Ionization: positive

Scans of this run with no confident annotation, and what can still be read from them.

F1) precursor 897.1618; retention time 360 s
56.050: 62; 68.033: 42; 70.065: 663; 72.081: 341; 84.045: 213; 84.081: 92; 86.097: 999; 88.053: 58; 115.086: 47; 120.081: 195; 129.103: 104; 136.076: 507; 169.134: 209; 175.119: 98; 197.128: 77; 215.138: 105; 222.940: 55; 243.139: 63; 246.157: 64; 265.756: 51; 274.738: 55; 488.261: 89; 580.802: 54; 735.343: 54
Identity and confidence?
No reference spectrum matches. Formula: undetermined. Small ions: 169.134 C9H17N2O+, 136.076 C8H10NO+, 129.103 C6H13N2O+, 120.081 C8H10N+, 86.097 C5H12N+, 84.081 C5H10N+, 84.045 C4H6NO+, 72.081 C4H10N+, 70.065 C4H8N+, 56.050 C3H6N+. Often a marker: 136.076 (tyrosine immonium), 120.081 (phenylalanine immonium), 86.097 (leucine or isoleucine immonium); isomers are possible.

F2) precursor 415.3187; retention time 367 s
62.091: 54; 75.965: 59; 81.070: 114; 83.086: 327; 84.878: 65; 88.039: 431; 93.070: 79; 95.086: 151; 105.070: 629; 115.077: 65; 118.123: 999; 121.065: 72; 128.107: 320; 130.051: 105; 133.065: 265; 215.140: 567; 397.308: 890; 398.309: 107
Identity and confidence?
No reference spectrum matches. Formula: undetermined. Neutral losses: H2O to 397.308. Small ions: 130.051 C5H8NO3+, 128.107 C7H14NO+, 121.065 C8H9O+, 118.123 C6H16NO+, 105.070 C8H9+, 95.086 C7H11+, 93.070 C7H9+, 88.039 C3H6NO2+, 83.086 C6H11+, 81.070 C6H9+.

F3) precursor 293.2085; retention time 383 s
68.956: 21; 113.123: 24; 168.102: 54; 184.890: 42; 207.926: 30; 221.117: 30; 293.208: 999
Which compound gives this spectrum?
The ion is C16H30NaO3+. This ion alone may not settle the call.

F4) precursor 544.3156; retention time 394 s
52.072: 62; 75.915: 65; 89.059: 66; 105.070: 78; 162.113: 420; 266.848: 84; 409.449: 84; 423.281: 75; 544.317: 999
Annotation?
Likely the lipid LPC O-18:2 (C26H52NO6P, [M+K]+). This ion alone may not settle the call.
Peaks: 544.317: precursor; 162.113: C7H16NO3+; 105.070: C8H9+

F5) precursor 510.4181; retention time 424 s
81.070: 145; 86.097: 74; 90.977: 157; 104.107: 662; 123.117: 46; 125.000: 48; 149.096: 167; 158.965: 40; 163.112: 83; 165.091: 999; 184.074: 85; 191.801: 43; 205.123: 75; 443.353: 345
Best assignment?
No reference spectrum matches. Formula: undetermined. Small ions: 163.112 C11H15O+, 149.096 C10H13O+, 104.107 C5H14NO+, 86.097 C5H12N+, 81.070 C6H9+. Often a marker: 104.107 (choline); isomers are possible.

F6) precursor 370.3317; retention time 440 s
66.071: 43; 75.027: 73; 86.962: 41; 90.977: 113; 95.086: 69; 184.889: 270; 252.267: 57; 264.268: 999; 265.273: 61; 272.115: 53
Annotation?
Ion formula probably C22H44NO3+. This ion alone may not settle the call.
Peaks: 264.268: C18H34N+; 95.086: C7H11+

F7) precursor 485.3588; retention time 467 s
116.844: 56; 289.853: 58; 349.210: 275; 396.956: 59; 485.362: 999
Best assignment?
Ion formula probably C29H50NaO4+. This ion alone may not settle the call.
